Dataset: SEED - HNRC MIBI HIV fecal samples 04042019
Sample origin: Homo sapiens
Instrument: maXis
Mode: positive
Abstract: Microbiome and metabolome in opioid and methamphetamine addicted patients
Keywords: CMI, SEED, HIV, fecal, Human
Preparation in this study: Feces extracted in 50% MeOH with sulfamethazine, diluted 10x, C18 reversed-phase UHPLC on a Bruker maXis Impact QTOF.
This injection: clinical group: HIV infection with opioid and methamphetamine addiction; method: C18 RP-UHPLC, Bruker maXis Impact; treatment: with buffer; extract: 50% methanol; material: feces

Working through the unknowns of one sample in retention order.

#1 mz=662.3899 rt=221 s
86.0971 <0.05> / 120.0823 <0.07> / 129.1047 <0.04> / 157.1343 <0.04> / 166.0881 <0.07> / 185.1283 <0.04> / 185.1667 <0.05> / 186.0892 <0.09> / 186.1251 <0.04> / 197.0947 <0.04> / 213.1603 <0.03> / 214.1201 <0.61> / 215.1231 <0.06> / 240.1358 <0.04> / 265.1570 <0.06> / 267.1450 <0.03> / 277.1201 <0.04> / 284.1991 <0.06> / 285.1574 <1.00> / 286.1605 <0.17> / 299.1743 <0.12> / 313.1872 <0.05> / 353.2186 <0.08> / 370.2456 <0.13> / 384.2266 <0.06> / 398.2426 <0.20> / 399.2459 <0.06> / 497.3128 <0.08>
Best ion formula, uncertain: C32H52N7O8+. Confidence 0.52.
Candidates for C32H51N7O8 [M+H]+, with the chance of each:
- CCC(C)C(NC(=O)C(N)Cc1ccccc1)C(=O)NC(CC(N)=O)C(=O)NC(C(=O)NC(C)C(=O)NC(C(=O)O)C(C)C)C(C)C (in silico) (0.12)
- other (0.88)
Fragment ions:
- 86.0971: C5H12N+
- 120.0823: C8H10N+
- 166.0881: C9H12NO2+
- 185.1283: C9H17N2O2+
- 185.1667: C10H21N2O+
- 214.1201: C9H16N3O3+
- 240.1358: C11H18N3O3+
- 265.1570: C14H21N2O3+
- 284.1991: C14H26N3O3+

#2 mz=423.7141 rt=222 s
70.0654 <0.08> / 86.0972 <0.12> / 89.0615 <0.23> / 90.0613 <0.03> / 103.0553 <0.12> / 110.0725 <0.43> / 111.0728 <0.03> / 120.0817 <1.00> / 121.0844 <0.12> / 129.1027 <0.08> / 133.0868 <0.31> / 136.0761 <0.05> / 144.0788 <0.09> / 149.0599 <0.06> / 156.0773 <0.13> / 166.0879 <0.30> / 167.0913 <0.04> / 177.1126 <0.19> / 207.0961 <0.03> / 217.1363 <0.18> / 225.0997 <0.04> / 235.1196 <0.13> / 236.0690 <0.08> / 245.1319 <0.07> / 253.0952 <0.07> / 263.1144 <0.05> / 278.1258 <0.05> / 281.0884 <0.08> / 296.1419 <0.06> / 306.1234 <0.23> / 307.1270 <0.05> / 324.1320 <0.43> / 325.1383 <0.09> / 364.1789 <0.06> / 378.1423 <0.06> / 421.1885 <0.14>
Small ions: 120.0817 C8H10N+, 103.0553 C8H7+, 86.0972 C5H12N+, 70.0654 C4H8N+. Commonly read as 120.0817 (phenylalanine immonium), though other structures fit. No formula scored well. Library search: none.

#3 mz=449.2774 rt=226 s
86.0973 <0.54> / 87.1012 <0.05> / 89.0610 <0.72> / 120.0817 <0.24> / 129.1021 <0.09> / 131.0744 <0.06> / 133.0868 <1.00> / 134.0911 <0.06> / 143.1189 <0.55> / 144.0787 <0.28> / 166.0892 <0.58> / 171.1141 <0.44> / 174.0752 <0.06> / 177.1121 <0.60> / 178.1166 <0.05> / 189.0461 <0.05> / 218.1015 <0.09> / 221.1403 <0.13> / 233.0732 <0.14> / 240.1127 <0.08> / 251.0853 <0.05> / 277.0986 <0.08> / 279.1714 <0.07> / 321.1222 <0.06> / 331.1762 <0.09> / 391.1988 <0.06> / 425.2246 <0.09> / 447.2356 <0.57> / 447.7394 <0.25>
Small ions: 120.0817 C8H10N+, 89.0610 C4H9O2+, 86.0973 C5H12N+. Commonly read as 120.0817 (phenylalanine immonium), 89.0610 (polyethylene glycol unit), 86.0973 (leucine or isoleucine immonium), though other structures fit. No formula scored well. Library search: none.

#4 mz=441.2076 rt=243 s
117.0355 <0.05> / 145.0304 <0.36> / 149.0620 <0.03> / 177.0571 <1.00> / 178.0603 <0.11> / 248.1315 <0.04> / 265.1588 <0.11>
Candidate ion formulas, none certain: C24H30ClN4O2+, score 0.10. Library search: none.

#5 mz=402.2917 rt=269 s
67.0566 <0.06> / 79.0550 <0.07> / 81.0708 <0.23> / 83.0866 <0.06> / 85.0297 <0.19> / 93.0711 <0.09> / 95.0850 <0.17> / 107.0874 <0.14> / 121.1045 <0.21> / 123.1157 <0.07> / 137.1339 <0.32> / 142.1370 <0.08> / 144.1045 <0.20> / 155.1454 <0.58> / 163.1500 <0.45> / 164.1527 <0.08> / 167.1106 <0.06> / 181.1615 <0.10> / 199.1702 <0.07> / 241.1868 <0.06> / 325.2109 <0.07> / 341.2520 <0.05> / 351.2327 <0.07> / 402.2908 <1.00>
Small ions: 163.1500 C12H19+, 137.1339 C10H17+, 93.0711 C7H9+, 85.0297 C4H5O2+, 83.0866 C6H11+, 81.0708 C6H9+, 79.0550 C6H7+. No formula scored well. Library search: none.

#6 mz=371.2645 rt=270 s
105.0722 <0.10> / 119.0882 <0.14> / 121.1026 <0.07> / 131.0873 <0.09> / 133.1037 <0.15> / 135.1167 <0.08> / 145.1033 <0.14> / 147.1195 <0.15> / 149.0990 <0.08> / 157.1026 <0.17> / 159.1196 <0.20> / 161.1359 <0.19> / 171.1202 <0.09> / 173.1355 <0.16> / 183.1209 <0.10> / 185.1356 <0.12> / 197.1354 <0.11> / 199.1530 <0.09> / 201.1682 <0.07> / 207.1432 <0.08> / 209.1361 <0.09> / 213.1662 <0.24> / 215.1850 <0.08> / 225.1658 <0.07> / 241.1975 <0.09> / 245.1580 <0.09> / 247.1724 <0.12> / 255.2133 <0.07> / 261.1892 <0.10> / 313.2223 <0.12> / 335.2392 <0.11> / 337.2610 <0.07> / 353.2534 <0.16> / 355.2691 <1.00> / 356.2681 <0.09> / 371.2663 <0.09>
Neutral losses: H2O to 353.2534. Small ions: 157.1026 C12H13+, 121.1026 C9H13+. No formula scored well. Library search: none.

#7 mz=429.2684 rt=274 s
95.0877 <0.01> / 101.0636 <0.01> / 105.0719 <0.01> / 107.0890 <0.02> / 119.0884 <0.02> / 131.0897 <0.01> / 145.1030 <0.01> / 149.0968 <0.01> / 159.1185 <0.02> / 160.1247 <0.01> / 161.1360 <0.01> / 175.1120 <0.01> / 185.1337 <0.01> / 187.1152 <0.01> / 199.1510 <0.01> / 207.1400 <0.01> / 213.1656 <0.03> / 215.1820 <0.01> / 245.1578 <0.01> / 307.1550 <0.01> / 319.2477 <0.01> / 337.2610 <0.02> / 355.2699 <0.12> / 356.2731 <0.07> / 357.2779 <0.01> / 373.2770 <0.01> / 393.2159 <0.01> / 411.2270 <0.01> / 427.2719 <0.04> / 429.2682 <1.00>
Best ion formula, uncertain: C23H41O5S+. Confidence 0.53.
Fragment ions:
- 119.0884: C6H15S+
- 131.0897: C7H15S+
- 149.0968: C10H13O+
- 159.1185: C12H15+
- 161.1360: C9H21S+
- 175.1120: C12H15O+
- 185.1337: C14H17+
- 187.1152: C10H19OS+
- 199.1510: C12H23S+
- 207.1400: C13H19O2+
- 213.1656: C16H21+
- 215.1820: C13H27S+
- 245.1578: C13H25O2S+ (C10H16O3 lost)
- 355.2699: C21H39O2S+ (C2H2O3 lost)
- 373.2770: C21H41O3S+ (C2O2 lost)
- 429.2682: C23H41O5S+ (precursor)

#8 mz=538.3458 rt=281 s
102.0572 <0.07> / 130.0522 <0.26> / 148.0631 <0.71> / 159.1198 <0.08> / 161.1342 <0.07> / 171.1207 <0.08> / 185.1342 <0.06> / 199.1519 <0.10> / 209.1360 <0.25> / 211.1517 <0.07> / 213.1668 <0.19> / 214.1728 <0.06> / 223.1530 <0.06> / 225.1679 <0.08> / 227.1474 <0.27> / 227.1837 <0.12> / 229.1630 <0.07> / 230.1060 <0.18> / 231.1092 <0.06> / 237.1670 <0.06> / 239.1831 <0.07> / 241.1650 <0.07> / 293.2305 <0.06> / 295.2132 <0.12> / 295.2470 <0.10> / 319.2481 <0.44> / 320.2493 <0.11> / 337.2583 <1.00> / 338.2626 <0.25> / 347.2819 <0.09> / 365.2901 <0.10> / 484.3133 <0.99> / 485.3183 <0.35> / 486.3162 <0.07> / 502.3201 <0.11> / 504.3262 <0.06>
Neutral losses: 3 H2O to 484.3133. Small ions: 161.1342 C12H17+. No formula scored well. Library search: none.

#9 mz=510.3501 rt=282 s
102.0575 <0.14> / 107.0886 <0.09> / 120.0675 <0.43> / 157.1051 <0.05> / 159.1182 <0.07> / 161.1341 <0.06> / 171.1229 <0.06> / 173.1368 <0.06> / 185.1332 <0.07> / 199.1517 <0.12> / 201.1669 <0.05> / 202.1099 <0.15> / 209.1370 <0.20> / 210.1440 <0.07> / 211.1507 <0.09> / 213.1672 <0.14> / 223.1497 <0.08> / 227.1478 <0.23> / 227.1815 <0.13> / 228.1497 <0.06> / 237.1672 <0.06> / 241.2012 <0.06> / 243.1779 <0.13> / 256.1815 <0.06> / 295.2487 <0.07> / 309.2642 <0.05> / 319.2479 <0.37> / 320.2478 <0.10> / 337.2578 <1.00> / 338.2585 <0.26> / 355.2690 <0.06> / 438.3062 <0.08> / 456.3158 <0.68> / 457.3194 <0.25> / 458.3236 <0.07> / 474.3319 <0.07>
Small ions: 161.1341 C12H17+, 159.1182 C12H15+. No formula scored well. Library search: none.

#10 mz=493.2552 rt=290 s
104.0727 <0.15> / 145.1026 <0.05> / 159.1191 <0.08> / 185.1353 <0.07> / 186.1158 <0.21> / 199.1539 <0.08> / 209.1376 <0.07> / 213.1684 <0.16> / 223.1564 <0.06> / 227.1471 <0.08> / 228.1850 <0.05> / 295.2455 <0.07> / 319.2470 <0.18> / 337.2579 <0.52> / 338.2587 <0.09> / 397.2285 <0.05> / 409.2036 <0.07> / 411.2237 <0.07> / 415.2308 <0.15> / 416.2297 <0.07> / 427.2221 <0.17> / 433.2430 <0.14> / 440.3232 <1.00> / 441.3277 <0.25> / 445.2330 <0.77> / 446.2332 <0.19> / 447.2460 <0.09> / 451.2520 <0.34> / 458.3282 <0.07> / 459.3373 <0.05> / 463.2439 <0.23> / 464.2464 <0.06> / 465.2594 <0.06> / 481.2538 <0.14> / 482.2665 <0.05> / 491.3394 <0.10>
Neutral losses: CH2O to 463.2439. Small ions: 145.1026 C11H13+. No formula scored well. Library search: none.

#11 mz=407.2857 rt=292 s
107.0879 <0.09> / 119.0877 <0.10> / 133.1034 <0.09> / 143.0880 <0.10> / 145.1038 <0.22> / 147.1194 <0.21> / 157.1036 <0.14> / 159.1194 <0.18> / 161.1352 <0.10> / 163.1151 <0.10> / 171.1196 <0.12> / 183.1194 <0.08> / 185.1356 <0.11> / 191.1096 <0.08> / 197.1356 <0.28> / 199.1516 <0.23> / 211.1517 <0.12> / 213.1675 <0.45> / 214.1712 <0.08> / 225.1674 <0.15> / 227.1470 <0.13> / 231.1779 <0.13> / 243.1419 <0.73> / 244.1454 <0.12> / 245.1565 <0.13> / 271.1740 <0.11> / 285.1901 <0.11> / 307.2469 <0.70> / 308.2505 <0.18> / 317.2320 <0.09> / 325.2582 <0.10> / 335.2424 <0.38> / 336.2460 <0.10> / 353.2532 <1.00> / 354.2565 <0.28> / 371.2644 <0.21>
Neutral losses: 2 H2O to 371.2644, 3 H2O to 353.2532. No formula scored well. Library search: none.

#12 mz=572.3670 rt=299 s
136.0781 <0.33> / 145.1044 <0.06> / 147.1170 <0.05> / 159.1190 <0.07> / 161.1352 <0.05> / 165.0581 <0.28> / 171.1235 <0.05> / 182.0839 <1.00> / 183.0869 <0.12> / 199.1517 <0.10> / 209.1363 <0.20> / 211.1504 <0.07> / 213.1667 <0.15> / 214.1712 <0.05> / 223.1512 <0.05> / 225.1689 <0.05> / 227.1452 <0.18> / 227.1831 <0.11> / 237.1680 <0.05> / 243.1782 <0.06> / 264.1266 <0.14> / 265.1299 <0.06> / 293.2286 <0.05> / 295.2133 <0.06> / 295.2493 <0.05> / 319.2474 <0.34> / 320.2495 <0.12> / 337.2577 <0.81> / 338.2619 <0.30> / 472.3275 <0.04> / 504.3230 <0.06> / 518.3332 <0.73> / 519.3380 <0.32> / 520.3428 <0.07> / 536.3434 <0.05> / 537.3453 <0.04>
Neutral losses: 3 H2O to 518.3332. Small ions: 147.1170 C11H15+. No formula scored well. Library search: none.

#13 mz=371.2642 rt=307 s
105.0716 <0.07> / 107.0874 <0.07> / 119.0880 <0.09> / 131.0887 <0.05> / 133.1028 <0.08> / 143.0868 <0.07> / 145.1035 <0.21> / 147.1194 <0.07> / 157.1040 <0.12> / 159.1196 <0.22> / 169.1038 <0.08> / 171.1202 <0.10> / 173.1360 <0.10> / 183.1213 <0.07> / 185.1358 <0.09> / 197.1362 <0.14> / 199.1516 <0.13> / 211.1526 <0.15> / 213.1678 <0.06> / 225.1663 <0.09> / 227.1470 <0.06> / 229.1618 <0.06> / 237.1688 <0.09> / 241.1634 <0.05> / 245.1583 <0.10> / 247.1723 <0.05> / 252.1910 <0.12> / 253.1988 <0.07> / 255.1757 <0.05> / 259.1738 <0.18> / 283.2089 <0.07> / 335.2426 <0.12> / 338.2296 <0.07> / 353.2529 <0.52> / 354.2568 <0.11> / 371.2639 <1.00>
Neutral losses: H2O to 353.2529, 2 H2O to 335.2426. Small ions: 143.0868 C11H11+, 133.1028 C10H13+. No formula scored well. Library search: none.

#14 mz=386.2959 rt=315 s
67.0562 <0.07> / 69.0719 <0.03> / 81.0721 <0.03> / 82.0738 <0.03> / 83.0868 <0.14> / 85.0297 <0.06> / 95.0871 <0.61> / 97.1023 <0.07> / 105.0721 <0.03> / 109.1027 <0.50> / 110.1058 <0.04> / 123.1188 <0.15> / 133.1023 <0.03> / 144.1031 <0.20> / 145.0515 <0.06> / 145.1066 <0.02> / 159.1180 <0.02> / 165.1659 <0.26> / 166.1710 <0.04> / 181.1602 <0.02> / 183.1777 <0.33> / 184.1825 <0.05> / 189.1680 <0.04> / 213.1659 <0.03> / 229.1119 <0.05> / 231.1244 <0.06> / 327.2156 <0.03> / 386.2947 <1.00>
Small ions: 144.1031 C7H14NO2+, 133.1023 C10H13+, 109.1027 C8H13+, 97.1023 C7H13+, 95.0871 C7H11+, 85.0297 C4H5O2+, 83.0868 C6H11+. No formula scored well. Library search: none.

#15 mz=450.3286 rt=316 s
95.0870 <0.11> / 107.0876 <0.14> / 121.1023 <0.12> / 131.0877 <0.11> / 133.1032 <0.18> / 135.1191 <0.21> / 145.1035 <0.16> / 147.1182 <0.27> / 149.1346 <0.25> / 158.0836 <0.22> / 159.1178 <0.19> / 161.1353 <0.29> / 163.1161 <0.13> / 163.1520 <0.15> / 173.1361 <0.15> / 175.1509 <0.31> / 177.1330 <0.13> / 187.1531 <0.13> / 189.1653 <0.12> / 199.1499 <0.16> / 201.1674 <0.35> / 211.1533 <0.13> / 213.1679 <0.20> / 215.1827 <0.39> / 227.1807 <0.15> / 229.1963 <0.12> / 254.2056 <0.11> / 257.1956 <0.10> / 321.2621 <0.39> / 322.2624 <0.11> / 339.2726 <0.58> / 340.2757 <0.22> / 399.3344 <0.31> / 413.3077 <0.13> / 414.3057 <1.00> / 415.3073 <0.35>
Best ion formula, uncertain: C27H45O5+. The selected precursor is its M+1 isotope peak.

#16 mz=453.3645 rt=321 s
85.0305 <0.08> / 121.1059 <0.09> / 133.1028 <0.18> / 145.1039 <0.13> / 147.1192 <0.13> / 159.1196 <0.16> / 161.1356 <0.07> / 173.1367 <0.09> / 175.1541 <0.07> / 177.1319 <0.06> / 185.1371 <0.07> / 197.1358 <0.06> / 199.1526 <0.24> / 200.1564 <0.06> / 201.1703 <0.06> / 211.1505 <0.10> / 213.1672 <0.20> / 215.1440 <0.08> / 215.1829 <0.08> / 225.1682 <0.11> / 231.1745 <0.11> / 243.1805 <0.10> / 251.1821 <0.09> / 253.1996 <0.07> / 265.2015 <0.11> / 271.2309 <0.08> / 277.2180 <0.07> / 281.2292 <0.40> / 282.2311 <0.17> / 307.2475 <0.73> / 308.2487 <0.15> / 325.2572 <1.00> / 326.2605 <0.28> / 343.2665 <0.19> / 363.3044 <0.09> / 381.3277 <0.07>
Small ions: 133.1028 C10H13+. No formula scored well. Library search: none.
